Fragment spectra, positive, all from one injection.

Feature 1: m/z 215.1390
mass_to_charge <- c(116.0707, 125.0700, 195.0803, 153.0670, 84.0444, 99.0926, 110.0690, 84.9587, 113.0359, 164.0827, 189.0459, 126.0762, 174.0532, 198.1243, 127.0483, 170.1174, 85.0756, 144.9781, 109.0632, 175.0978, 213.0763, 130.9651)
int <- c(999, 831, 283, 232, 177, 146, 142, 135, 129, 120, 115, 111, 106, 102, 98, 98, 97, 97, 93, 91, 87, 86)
C10H19N2O3+; most likely C10H18N2O3 as [M+H]+. No structure assigned. Estimated probability 0.79. Retention 60 s.
Annotated peaks: 84.0444 = C4H6NO+; 85.0756 = C4H9N2+; 99.0926 = C5H11N2+; 116.0707 = C5H10NO2+ loss of C5H9NO; 125.0700 = C6H9N2O+ loss of C4H10O2; 164.0827 = C10H12O2+•; 170.1174 = C9H16NO2+ loss of CH3NO

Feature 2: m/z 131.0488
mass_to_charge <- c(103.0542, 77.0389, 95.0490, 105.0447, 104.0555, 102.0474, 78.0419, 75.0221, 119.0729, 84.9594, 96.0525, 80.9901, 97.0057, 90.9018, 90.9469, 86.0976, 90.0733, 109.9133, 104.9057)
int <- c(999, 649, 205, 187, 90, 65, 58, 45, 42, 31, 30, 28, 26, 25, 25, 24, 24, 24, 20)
The ion is C9H7O+. This scan alone may not settle the call. Estimated probability 0.98. Retention 65 s.
Annotated peaks: 77.0389 = C6H5+ loss of C3H2O; 103.0542 = C8H7+ loss of CO

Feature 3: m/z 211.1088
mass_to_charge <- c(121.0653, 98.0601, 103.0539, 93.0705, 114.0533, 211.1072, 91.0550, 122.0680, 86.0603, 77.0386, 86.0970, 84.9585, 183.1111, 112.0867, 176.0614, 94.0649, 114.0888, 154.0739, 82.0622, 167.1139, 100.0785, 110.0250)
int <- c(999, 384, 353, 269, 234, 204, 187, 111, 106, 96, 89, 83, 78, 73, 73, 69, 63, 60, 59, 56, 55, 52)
Ion formula probably C10H15N2O3+. Estimated probability 0.67. Retention 70 s.
Annotated peaks: 77.0386 = C6H5+; 86.0603 = C4H8NO+; 86.0970 = C5H12N+; 91.0550 = C7H7+; 93.0705 = C7H9+; 94.0649 = C6H8N+; 98.0601 = C5H8NO+; 103.0539 = C8H7+; 121.0653 = C8H9O+ loss of C2H6N2O2; 211.1072 = precursor

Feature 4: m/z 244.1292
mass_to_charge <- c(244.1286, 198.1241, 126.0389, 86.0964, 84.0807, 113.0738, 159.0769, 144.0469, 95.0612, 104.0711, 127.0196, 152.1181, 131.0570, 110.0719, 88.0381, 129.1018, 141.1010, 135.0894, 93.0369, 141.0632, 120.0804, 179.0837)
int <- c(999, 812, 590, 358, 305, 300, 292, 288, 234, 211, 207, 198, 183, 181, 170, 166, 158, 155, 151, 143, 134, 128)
Ion formula probably C10H18N3O4+. Retention 67 s.

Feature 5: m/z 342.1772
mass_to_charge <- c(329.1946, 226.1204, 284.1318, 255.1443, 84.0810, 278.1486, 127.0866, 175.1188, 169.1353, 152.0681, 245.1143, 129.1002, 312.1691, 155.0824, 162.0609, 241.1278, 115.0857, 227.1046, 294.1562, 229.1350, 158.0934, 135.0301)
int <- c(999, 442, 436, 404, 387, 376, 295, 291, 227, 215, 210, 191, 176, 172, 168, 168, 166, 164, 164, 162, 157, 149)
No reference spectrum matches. No formula scored well. Small ions: 115.0857 C5H11N2O+, 84.0810 C5H10N+. Retention 62 s.

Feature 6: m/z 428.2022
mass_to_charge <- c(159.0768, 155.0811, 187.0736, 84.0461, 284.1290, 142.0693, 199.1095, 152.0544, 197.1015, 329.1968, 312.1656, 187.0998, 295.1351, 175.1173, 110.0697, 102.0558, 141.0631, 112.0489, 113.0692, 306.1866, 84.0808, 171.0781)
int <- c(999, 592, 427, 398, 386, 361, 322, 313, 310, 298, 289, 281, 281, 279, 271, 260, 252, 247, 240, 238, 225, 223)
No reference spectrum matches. No formula scored well. Small ions: 102.0558 C4H8NO2+, 84.0808 C5H10N+. Retention 70 s.

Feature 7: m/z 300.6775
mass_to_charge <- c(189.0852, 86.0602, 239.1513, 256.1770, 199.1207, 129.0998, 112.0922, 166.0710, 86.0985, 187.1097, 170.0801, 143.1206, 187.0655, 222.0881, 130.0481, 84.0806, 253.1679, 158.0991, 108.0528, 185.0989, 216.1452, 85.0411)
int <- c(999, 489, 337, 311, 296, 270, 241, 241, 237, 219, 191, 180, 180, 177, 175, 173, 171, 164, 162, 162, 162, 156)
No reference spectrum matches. No formula scored well. Small ions: 86.0602 C4H8NO+, 84.0806 C5H10N+. Retention 62 s.

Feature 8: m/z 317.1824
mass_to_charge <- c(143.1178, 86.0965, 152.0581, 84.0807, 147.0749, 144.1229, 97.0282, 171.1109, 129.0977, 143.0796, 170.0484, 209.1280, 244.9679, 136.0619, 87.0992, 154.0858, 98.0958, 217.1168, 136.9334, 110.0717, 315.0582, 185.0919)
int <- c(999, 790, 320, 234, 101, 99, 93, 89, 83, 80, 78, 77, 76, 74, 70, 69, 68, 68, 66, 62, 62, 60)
Ion formula probably C13H25N4O5+. Estimated probability 0.52. Retention 69 s.
Ranked candidates for C13H24N4O5 [M+H]+: 0.15 Gly-Leu-Gln, CC(C)CC(NC(=O)CN)C(=O)NC(CCC(N)=O)C(=O)O; 0.04 Gly-Ile-Gln, CCC(C)C(NC(=O)CN)C(=O)NC(CCC(N)=O)C(=O)O; 0.81 other
Annotated peaks: 84.0807 = C5H10N+; 86.0965 = C5H12N+; 97.0282 = C5H5O2+; 98.0958 = C6H12N+; 110.0717 = C5H8N3+; 143.1178 = C7H15N2O+; 152.0581 = C7H8N2O2+•; 154.0858 = C8H12NO2+; 185.0919 = C8H13N2O3+; 209.1280 = C11H17N2O2+; 217.1168 = C9H17N2O4+

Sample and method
Source: Cutibacterium acnes
Acquired on: maXis
Strain: Propionibacterium acnes HL013PA1
Medium: fecal culture medium with bile salts
Method: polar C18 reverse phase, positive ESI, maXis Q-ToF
Extract: methanol
Material: bacterial culture
Time: 72 h anaerobic incubation
Study: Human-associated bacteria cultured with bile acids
